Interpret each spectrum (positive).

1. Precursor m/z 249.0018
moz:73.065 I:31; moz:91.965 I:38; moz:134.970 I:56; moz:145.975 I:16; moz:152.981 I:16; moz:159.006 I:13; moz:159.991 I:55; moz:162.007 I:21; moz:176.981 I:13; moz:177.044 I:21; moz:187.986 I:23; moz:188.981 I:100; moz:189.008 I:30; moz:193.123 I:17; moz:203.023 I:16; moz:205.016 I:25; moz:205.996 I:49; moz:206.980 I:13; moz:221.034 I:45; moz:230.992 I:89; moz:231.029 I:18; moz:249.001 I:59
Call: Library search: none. No confident formula. Neutral losses: H2O to 230.992, HNCO to 205.996, C2H4O2 to 188.981. Collision energy 20.

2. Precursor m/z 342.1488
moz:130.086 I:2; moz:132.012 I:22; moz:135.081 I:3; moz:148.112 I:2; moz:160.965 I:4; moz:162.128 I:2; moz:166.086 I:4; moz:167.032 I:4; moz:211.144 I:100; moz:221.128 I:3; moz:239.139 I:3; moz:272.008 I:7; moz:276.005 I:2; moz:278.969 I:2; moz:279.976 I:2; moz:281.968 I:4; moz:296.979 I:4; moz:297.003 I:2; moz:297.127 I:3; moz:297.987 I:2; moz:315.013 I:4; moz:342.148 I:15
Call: Best ion formula, uncertain: C15H24N3O4S+. Collision energy 20.
Peaks:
342.148 precursor
211.144 C11H19N2O2+
166.086 C9H12NO2+
160.965 C3HN2O4S+
132.012 C4H6NO2S+

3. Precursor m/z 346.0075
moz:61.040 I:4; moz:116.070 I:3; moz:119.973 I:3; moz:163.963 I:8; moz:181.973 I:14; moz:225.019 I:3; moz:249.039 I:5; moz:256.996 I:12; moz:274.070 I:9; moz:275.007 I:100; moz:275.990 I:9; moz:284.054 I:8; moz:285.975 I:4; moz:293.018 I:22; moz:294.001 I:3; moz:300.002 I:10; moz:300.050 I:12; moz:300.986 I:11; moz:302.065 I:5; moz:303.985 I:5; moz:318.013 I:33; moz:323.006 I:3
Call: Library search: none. Ranked ion formulas (unconfirmed): C11H9ClN3O8+ (score 0.14, explains 60%); C10H9N3O9P+ (score 0.09, explains 60%). Neutral losses: CO to 318.013, CH3NO to 300.986. Collision energy 20.

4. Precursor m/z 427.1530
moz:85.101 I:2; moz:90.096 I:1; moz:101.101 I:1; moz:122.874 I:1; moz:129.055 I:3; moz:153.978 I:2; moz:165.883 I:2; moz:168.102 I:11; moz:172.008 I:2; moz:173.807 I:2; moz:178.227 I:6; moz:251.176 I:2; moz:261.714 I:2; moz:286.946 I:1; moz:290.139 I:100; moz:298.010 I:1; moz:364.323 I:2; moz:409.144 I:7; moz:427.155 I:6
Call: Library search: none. Ranked ion formulas (unconfirmed): C19H27N2O7S+ (score 0.17, explains 55%). Low-mass fragments fit 168.102 C9H14NO2+. Collision energy 20.

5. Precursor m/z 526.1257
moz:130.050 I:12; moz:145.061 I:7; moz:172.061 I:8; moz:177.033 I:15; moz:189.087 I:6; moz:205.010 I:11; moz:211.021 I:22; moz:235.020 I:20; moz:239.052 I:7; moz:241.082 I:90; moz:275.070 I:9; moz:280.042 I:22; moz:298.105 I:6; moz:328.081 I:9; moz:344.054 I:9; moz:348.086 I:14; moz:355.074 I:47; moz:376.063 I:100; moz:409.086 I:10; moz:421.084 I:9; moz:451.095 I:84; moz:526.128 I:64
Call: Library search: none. No confident formula. Neutral losses: C2H5NO2 to 451.095. Low-mass fragments fit 172.061 C7H10NO4+, 145.061 C5H9N2O3+, 130.050 C5H8NO3+. Collision energy 20.

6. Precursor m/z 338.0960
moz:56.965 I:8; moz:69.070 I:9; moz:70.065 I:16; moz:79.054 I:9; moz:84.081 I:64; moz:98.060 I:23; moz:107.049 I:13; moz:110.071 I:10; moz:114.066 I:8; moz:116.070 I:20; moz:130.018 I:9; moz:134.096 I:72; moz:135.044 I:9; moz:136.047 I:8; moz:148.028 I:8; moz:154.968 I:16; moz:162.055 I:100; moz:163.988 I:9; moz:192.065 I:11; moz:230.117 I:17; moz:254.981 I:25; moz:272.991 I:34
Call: Best ion formula, uncertain: C18H16N3O2S+. Collision energy 50.

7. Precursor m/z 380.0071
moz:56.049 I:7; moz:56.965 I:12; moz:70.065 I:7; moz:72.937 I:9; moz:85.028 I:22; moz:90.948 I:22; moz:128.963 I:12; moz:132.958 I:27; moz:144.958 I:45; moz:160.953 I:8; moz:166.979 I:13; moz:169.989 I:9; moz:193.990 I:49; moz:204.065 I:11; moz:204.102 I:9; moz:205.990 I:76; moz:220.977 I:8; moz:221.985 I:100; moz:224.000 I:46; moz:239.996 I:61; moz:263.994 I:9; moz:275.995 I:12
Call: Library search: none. No confident formula. Low-mass fragments fit 85.028 C4H5O2+, 70.065 C4H8N+, 56.049 C3H6N+. Collision energy 60.

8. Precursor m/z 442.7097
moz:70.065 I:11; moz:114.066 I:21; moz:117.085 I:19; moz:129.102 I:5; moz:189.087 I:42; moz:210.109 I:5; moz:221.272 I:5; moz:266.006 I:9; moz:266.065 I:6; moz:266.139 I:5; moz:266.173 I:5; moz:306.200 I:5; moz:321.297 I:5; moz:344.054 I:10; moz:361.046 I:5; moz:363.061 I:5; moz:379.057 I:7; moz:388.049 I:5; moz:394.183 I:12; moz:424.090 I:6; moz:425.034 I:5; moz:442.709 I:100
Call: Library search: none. No confident formula. Low-mass fragments fit 129.102 C6H13N2O+, 114.066 C4H8N3O+, 70.065 C4H8N+. Possible markers: 70.065 (proline immonium). Collision energy 20.

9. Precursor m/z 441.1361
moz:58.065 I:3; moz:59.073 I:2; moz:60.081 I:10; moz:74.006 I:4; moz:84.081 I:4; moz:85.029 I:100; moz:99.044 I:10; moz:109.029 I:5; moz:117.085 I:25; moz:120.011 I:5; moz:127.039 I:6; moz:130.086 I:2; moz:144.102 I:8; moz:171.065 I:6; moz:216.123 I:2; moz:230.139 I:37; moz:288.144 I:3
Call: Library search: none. No confident formula. Low-mass fragments fit 171.065 C8H11O4+, 144.102 C7H14NO2+, 127.039 C6H7O3+, 99.044 C5H7O2+, 85.029 C4H5O2+, 60.081 C3H10N+. Possible markers: 85.029 (the acylcarnitine marker). Collision energy 50.

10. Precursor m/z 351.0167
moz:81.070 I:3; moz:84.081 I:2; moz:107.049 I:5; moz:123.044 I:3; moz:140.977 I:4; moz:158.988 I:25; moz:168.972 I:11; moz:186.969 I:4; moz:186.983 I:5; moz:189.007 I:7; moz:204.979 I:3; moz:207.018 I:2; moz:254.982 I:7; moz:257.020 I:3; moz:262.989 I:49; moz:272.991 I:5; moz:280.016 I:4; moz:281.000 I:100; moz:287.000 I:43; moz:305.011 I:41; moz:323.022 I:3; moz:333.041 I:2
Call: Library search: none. No confident formula. Neutral losses: CH2O2 to 305.011, CH2O2 + H2O to 287.000. Collision energy 40.

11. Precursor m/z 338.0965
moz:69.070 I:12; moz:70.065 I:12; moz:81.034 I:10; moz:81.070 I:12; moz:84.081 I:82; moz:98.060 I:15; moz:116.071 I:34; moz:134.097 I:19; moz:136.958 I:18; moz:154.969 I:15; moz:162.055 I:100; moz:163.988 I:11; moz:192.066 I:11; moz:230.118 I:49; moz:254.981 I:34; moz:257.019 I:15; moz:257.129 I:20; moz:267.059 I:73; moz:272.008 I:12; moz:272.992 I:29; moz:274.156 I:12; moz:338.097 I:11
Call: Best ion formula, uncertain: C18H16N3O2S+. A better scan would help confirm this. Collision energy 40.

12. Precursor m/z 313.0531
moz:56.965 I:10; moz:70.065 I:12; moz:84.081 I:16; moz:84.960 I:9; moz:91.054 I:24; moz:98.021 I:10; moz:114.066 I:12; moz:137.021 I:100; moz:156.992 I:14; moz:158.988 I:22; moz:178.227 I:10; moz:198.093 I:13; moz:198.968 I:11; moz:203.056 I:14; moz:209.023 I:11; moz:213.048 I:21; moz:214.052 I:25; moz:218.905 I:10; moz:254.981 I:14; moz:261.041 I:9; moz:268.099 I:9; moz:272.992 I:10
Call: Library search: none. No confident formula. Neutral losses: C6H8O6 to 137.021. Low-mass fragments fit 114.066 C4H8N3O+, 91.054 C7H7+, 84.081 C5H10N+, 70.065 C4H8N+. Possible markers: 91.054 (benzyl or tropylium), 84.081 (lysine or pipecolate immonium). Collision energy 40.

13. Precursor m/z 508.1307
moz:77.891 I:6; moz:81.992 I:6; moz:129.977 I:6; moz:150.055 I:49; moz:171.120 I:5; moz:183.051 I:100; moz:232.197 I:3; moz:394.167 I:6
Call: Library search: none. Ranked ion formulas (unconfirmed): C20H30NO10S2+ (score 0.72, explains 86%). Assuming C20H30NO10S2+: assigned ions: 183.051 C6H15O2S2+, 171.120 C10H19S+, 150.055 C8H8NO2+. Collision energy 50.

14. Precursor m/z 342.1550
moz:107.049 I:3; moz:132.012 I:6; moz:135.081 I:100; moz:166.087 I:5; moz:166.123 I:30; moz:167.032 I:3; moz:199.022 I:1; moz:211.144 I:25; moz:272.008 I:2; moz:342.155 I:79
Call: Ion C16H24NO7+, likely [M+H]+ of C16H23NO7; structure open. Class: Organooxygen compounds. Collision energy 20.
Peaks:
342.155 precursor
166.123 C10H16NO+
166.087 C9H12NO2+
135.081 C9H11O+
Possible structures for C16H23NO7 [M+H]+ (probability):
CNC(C)Cc1ccc(OC2OC(C(=O)O)C(O)C(O)C2O)cc1 (in silico) 0.17
not listed 0.83

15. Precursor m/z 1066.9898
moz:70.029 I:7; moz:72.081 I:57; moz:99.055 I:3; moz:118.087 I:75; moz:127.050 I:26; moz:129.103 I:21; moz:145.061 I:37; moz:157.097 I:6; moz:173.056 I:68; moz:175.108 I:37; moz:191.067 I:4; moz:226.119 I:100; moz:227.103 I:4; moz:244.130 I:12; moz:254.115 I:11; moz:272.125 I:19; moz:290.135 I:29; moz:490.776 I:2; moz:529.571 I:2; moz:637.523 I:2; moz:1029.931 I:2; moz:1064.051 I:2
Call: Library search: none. No confident formula. Low-mass fragments fit 173.056 C6H9N2O4+, 157.097 C7H13N2O2+, 145.061 C5H9N2O3+, 129.103 C6H13N2O+, 127.050 C5H7N2O2+, 118.087 C5H12NO2+, 72.081 C4H10N+, 70.029 C3H4NO+. Collision energy 30.

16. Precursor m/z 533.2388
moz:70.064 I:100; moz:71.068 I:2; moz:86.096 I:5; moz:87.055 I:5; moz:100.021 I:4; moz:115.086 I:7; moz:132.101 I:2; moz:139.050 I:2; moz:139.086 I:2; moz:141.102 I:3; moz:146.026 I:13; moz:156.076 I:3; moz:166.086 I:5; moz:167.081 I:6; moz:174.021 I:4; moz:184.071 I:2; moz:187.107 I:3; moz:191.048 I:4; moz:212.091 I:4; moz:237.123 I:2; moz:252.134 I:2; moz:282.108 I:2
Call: The ion is C21H37N6O8S+. Class: Polypeptides. A better scan would help confirm this. Collision energy 50.
Peaks:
212.091 C10H14NO4+
167.081 C8H11N2O2+
166.086 C9H12NO2+
146.026 C5H8NO2S+
115.086 C5H11N2O+
87.055 C3H7N2O+
86.096 C5H12N+
70.064 C4H8N+

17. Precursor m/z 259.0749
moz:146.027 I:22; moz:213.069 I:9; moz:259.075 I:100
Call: Best ion formula, uncertain: C10H15N2O4S+. Collision energy 10.
Peaks:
259.075 precursor
213.069 C9H13N2O2S+ (CH2O2 lost)
146.027 C5H8NO2S+

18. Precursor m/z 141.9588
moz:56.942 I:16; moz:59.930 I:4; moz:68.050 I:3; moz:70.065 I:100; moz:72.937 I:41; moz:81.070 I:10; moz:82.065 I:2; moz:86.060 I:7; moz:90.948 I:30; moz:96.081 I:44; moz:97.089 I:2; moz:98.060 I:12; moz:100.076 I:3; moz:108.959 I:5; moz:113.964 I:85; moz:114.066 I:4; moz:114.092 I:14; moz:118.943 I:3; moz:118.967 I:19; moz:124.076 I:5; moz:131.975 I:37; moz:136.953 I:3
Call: Reads as inorganic or metal-containing ion. Collision energy 25.

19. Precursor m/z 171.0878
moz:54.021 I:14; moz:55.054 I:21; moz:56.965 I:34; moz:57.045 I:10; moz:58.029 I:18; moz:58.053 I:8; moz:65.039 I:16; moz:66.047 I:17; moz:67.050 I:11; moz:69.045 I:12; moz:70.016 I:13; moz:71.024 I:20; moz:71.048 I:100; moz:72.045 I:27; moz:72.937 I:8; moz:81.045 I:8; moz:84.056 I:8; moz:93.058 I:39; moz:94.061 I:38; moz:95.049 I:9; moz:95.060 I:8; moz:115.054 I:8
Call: Best ion formula, uncertain: C6H11N4O2+. Collision energy 80.
Peaks:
84.056 C3H6N3+ (C3H5NO2 lost)
81.045 C4H5N2+ (C2H6N2O2 lost)
72.045 C3H6NO+ (C3H5N3O lost)
71.024 C2H3N2O+
69.045 C3H5N2+
58.029 C2H4NO+
57.045 C2H5N2+
55.054 C4H7+

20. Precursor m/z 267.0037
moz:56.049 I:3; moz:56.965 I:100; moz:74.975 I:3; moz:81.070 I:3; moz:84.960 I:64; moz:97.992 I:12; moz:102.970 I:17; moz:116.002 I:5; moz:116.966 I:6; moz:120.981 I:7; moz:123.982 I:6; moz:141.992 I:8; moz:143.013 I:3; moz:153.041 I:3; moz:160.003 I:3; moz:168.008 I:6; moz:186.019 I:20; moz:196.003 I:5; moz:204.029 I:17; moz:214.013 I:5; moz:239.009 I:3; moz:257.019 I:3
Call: Probably not a sample metabolite as such: calcium adduct ion, CaC7H7N4O5+. Collision energy 60.

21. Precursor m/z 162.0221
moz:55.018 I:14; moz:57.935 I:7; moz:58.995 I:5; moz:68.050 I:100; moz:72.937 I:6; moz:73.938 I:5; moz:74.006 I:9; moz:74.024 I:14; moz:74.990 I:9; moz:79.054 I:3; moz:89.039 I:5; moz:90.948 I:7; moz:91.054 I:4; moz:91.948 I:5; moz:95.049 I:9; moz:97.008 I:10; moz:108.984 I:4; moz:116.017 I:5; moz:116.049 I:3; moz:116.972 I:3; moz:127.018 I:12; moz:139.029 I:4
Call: Best ion formula, uncertain: C5H8NO3S+. Collision energy 60.
Peaks:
116.017 C4H6NOS+ (CH2O2 lost)
74.990 C2H3OS+ (C3H5NO2 lost)
74.024 C2H4NO2+ (C3H4OS lost)
74.006 C2H4NS+ (C3H4O3 lost)
68.050 C4H6N+ (CH2O3S lost)
58.995 C2H3S+
55.018 C3H3O+

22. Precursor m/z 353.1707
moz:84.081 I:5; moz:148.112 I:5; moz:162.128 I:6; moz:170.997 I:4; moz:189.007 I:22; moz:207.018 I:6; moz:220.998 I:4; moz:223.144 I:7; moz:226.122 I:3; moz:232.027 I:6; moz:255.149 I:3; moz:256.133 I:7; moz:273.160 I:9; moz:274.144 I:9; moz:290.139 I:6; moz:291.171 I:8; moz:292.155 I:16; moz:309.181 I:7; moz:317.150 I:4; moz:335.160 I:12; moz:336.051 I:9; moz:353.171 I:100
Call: Ion C17H25N2O6+, likely [M+H]+ of C17H24N2O6; structure open. Collision energy 20.
Peaks:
353.171 precursor
335.160 C17H23N2O5+ (H2O lost)
317.150 C17H21N2O4+ (2 H2O lost)
309.181 C16H25N2O4+ (CO2 lost)
292.155 C16H22NO4+ (CH3NO2 lost)
291.171 C16H23N2O3+ (CH2O3 lost)
290.139 C16H20NO4+ (CH5NO2 lost)
274.144 C16H20NO3+ (CH5NO3 lost)
273.160 C16H21N2O2+ (CH4O4 lost)
256.133 C16H18NO2+ (CH7NO4 lost)
255.149 C16H19N2O+ (CH6O5 lost)
226.122 C15H16NO+
223.144 C12H19N2O2+
162.128 C11H16N+
148.112 C10H14N+
84.081 C5H10N+

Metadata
Study organism: Homo sapiens
Dataset: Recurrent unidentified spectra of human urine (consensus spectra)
